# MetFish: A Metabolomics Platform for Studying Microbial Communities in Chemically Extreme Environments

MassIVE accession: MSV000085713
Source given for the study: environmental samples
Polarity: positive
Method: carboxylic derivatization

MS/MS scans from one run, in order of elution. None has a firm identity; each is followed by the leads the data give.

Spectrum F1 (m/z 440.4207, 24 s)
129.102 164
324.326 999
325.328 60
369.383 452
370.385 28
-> Ranked ion formulas (unconfirmed): C26H54N3O2+ 0.27.

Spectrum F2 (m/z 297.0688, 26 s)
70.023 29
98.006 35 C4H4NS+ loss of C12H9NO2
104.875 29
215.784 28
233.107 221 C16H13N2+ loss of O2S
297.069 999 C16H13N2O2S+ precursor
-> Best ion formula, uncertain: C16H13N2O2S+. (p = 0.58).
Chance of each structure for C16H12N2O2S [M+H]+: 9-methyl-5H-quinolino[8,7-c][1,2]benzothiazine 6,6-dioxide, Cc1ccc2c(c1)-c1ccc3cccnc3c1NS2(=O)=O: 0.21; none of these: 0.79

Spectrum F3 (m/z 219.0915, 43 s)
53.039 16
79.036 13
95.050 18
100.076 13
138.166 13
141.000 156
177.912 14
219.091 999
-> Low-mass fragments fit 100.076 C5H10NO+, 95.050 C6H7O+, 53.039 C4H5+.

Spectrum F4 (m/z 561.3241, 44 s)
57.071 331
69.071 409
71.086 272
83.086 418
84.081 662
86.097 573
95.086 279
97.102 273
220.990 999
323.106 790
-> Low-mass fragments fit 97.102 C7H13+, 95.086 C7H11+, 86.097 C5H12N+, 84.081 C5H10N+, 83.086 C6H11+, 71.086 C5H11+, 69.071 C5H9+, 57.071 C4H9+. Often a marker: 86.097 (leucine or isoleucine immonium), 84.081 (lysine or pipecolate immonium); isomers are possible.

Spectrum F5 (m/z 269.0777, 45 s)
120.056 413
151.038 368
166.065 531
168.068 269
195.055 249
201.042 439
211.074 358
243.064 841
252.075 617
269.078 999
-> Probably not a sample metabolite as such: calcium adduct ion, CaC8H18N2O4Na+. (p = 0.61)

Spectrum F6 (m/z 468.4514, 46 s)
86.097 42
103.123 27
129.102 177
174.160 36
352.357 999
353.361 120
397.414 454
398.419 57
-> Ranked ion formulas (unconfirmed): C28H58N3O2+ 0.66. If right, neutral C28H57N3O2, [M+H]+. If C28H58N3O2+: main product ions: 397.414 C25H53N2O+, 352.357 C23H46NO+, 129.102 C6H13N2O+, 86.097 C5H12N+.

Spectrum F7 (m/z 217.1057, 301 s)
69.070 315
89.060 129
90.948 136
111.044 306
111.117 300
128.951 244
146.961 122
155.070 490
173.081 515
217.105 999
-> Ranked ion formulas (unconfirmed): C10H17O5+ 0.77. If right, neutral C10H16O5, [M+H]+. If C10H17O5+: fragments: 173.081 C8H13O4+, 155.070 C8H11O3+, 111.117 C8H15+, 111.044 C6H7O2+, 89.060 C4H9O2+, 69.070 C5H9+.

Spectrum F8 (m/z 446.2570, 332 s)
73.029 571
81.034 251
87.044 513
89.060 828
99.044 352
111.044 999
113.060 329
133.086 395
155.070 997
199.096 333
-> Low-mass fragments fit 113.060 C6H9O2+, 111.044 C6H7O2+, 99.044 C5H7O2+, 89.060 C4H9O2+, 87.044 C4H7O2+, 81.034 C5H5O+, 73.029 C3H5O2+. Often a marker: 89.060 (polyethylene glycol unit); isomers are possible. Ranked ion formulas (unconfirmed): C22H40NO6S+ 0.18.

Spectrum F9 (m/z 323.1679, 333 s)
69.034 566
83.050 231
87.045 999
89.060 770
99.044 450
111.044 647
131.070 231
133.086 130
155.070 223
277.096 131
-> Low-mass fragments fit 111.044 C6H7O2+, 99.044 C5H7O2+, 89.060 C4H9O2+, 87.045 C4H7O2+, 83.050 C5H7O+, 69.034 C4H5O+. Often a marker: 89.060 (polyethylene glycol unit); isomers are possible. Ranked ion formulas (unconfirmed): C14H27O8+ 0.26.

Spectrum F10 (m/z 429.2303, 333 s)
73.029 475 C3H5O2+
81.034 272 C5H5O+
87.045 560 C4H7O2+
89.060 768 C4H9O2+
95.050 268 C6H7O+
99.044 375 C5H7O2+
111.044 999 C6H7O2+
113.060 282 C6H9O2+
133.086 300 C6H13O3+
155.070 723 C8H11O3+
-> Ion C18H37O11+, likely [M+H]+ of C18H36O11; structure open. Class: Organooxygen compounds. (p = 0.82)

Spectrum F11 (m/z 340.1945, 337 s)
69.034 513 C4H5O+
87.044 999 C4H7O2+
89.060 887 C4H9O2+
99.044 465 C5H7O2+
111.044 710 C6H7O2+
129.055 177 C6H9O3+
131.070 284 C6H11O3+
133.086 302 C6H13O3+
155.070 395 C8H11O3+ loss of C6H19NO5
323.170 382 C14H27O8+ loss of NH3
-> Ion C14H30NO8+, likely [M+NH4]+ of C14H26O8; structure open. (p = 0.79)

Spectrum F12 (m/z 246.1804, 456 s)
101.060 108 C5H9O2+ loss of C6H15N3O
102.055 163 C4H8NO2+ loss of C7H16N2O
109.065 142 C7H9O+ loss of C4H15N3O2
115.075 140 C6H11O2+ loss of C5H13N3O
129.102 405 C6H13N2O+ loss of C5H11NO2
130.086 706 C6H12NO2+ loss of C5H12N2O
169.086 125
175.144 990 C8H19N2O2+ loss of C3H5NO
201.123 999 C9H17N2O3+ loss of C2H7N
246.181 395 C11H24N3O3+ precursor
-> Best ion formula, uncertain: C11H24N3O3+. (p = 0.51)

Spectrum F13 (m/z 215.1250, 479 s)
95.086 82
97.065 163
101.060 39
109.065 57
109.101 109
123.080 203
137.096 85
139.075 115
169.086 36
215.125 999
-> Ranked ion formulas (unconfirmed): C9H20NaO4+ 0.15.

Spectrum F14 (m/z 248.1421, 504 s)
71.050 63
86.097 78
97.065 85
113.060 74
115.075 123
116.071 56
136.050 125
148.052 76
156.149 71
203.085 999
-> Precursor loses C2H7N to 203.085. Low-mass fragments fit 156.149 C8H18N3+, 116.071 C5H10NO2+, 115.075 C6H11O2+, 113.060 C6H9O2+, 97.065 C6H9O+, 86.097 C5H12N+, 71.050 C4H7O+. Ranked ion formulas (unconfirmed): C10H22N3O2S+ 0.35.

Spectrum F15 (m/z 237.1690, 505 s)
69.070 96 C5H9+ loss of C6H16O5
87.044 106 C4H7O2+ loss of C7H18O3
87.081 204 C5H11O+ loss of C6H14O4
89.060 999 C4H9O2+ loss of C7H16O3
131.107 109 C7H15O2+ loss of C4H10O3
133.086 123 C6H13O3+ loss of C5H12O2
136.050 68
137.096 77 C9H13O+ loss of C2H12O4
167.994 107
179.107 113
-> Tentatively 2-[2-[2-(2-propoxyethoxy)ethoxy]ethoxy]ethanol, CCCOCCOCCOCCOCCO (C11H24O5, [M+H]+). Class: Organooxygen compounds. (p = 0.66).
Chance of each structure for C11H24O5 [M+H]+: 2-[2-[2-(2-propoxyethoxy)ethoxy]ethoxy]ethanol, CCCOCCOCCOCCOCCO: 0.66; none of these: 0.34

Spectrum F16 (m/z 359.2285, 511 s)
58.066 99 C3H8N+
84.081 999 C5H10N+
86.097 577 C5H12N+
97.065 75 C6H9O+
129.102 34
155.154 39
172.115 56
183.185 577 C11H23N2+ loss of C5H8N2O5
247.129 492 C10H19N2O5+ loss of C6H12N2
323.019 34
-> Best ion formula, uncertain: C16H31N4O5+. This spectrum alone may not be enough to confirm it. (p = 0.55)

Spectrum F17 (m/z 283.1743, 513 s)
89.060 999 C4H9O2+ (*CCOCCO)
97.065 112 C6H9O+ loss of C6H18O6
109.065 123 C7H9O+ loss of C5H18O6
123.080 103 C8H11O+ loss of C4H16O6
123.117 106 C9H15+ loss of C3H12O7
125.060 73 C7H9O2+ loss of C5H18O5
133.086 311 C6H13O3+ (*CCOCCOCCO)
147.083 70
169.086 78 C9H13O3+ loss of C3H14O4
194.118 69
-> Likely Hexaethylene glycol, OCCOCCOCCOCCOCCOCCO (C12H26O7, [M+H]+). (p = 0.79).
Chance of each structure for C12H26O7 [M+H]+: Hexaethylene glycol, OCCOCCOCCOCCOCCOCCO: 0.79; none of these: 0.21

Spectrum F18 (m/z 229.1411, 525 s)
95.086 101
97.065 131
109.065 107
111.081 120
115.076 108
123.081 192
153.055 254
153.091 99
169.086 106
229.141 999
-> Unassigned.

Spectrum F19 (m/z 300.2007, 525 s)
89.060 999 C4H9O2+
97.065 190 C6H9O+
101.060 76 C5H9O2+ loss of C7H21NO5
109.065 70 C7H9O+ loss of C5H21NO6
115.076 114 C6H11O2+ loss of C6H19NO5
123.080 85 C8H11O+ loss of C4H19NO6
133.086 459 C6H13O3+ loss of C6H17NO4
177.112 93
179.106 227
283.176 72 C12H27O7+ loss of NH3
-> Tentatively Hexaethylene glycol, OCCOCCOCCOCCOCCOCCO (C12H26O7, [M+NH4]+). (p = 0.58).
Chance of each structure for C12H26O7 [M+NH4]+: Hexaethylene glycol, OCCOCCOCCOCCOCCOCCO: 0.58; none of these: 0.42

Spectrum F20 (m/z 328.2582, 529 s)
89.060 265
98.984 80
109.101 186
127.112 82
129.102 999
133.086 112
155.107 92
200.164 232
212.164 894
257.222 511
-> Low-mass fragments fit 129.102 C6H13N2O+, 109.101 C8H13+, 89.060 C4H9O2+. Often a marker: 89.060 (polyethylene glycol unit); isomers are possible.

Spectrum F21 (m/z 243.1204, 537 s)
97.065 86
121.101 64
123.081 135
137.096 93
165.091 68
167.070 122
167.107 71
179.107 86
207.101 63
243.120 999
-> Precursor loses 2 H2O to 207.101, CH2O2 + H2O to 179.107. Ranked ion formulas (unconfirmed): C10H20NaO5+ 0.13.

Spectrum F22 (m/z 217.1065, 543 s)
83.050 107 C5H7O+ loss of C5H10O4
89.060 168 C4H9O2+ loss of C6H8O3
101.060 161 C5H9O2+ loss of C5H8O3
111.044 748 C6H7O2+ loss of C4H10O3
129.055 96 C6H9O3+ loss of C4H8O2
145.079 126
155.070 956 C8H11O3+ loss of C2H6O2
173.081 999 C8H13O4+ loss of C2H4O
199.096 128 C10H15O4+ loss of H2O
217.107 599 C10H17O5+ precursor
-> Tentatively Lactone G (AA-DEG), O=C1CCCCC(=O)OCCOCCO1 (C10H16O5, [M+H]+). (p = 0.62).
Chance of each structure for C10H16O5 [M+H]+: Lactone G (AA-DEG), O=C1CCCCC(=O)OCCOCCO1: 0.62; none of these: 0.38

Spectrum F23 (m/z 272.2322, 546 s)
71.086 29
86.097 31
129.102 244 C6H13N2O+ loss of C8H17NO
156.138 999 C9H18NO+ loss of C5H12N2O
157.142 53
174.160 71 C8H20N3O+ loss of C6H10O
201.196 614 C11H25N2O+ loss of C3H5NO
202.199 38
227.176 27
272.233 33 C14H30N3O2+ precursor
-> Best ion formula, uncertain: C14H30N3O2+. (p = 0.65)

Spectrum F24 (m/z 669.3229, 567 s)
170.096 189 C12H12N+
187.123 177 C12H15N2+
253.169 303
270.196 123 C17H24N3+
334.158 999
336.173 118
338.177 174
370.167 134
505.262 114
567.208 123
-> Best ion formula, uncertain: C34H49N6O4S2+. (p = 0.62)

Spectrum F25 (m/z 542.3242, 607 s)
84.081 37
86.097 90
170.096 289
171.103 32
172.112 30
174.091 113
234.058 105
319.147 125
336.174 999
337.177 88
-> Low-mass fragments fit 170.096 C12H12N+, 86.097 C5H12N+. Ranked ion formulas (unconfirmed): C27H48N3O6S+ 0.10.

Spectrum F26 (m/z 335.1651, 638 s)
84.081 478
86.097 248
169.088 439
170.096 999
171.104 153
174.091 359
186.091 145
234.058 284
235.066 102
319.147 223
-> Low-mass fragments fit 170.096 C12H12N+, 86.097 C5H12N+, 84.081 C5H10N+. Often a marker: 84.081 (lysine or pipecolate immonium); isomers are possible.

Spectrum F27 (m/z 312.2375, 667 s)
55.055 58 C4H7+
57.071 84 C4H9+ (*CCCC)
73.065 37
83.086 48 C6H11+
89.060 999 C4H9O2+ (*CCOCCO)
101.096 166 C6H13O+ (*CCOCCCC)
133.086 328 C6H13O3+ (*CCOCCOCCO)
145.122 127 C8H17O2+ (*CCOCCOCCCC)
177.112 56
295.212 35
-> Likely 2-[2-[2-[2-(2-butoxyethoxy)ethoxy]ethoxy]ethoxy]ethanol, CCCCOCCOCCOCCOCCOCCO (C14H30O6, [M+NH4]+). Class: Organooxygen compounds. (p = 0.75).
Chance of each structure for C14H30O6 [M+NH4]+: 2-[2-[2-[2-(2-butoxyethoxy)ethoxy]ethoxy]ethoxy]ethanol, CCCCOCCOCCOCCOCCOCCO: 0.75; none of these: 0.25

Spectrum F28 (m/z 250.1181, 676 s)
89.060 76
97.065 80 C6H9O+ loss of C6H7N3O2
115.075 72 C6H11O2+ loss of C6H5N3O
136.050 999 C6H6N3O+ loss of C6H10O2
137.055 26
171.091 30
185.107 24
236.061 356
-> Best ion formula, uncertain: C12H16N3O3+. (p = 0.51)

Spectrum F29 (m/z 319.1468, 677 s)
119.086 62 C9H11+
156.149 92
157.089 185 C11H11N+•
170.096 71 C12H12N+ loss of C5H11NO2S
171.104 87 C12H13N+•
172.075 146 C11H10NO+ loss of C6H13NOS
204.138 215 C13H18NO+ loss of C4H5NOS
249.196 219
304.124 153 C16H20N2O2S+•
319.147 999 C17H23N2O2S+ precursor
-> Ion C17H23N2O2S+, likely [M+H]+ of C17H22N2O2S; structure open. Class: Naphthalenes. (p = 0.95)

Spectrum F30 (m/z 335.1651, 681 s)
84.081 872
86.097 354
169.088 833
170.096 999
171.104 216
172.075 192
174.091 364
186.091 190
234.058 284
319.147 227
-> Low-mass fragments fit 86.097 C5H12N+, 84.081 C5H10N+. Often a marker: 84.081 (lysine or pipecolate immonium); isomers are possible.
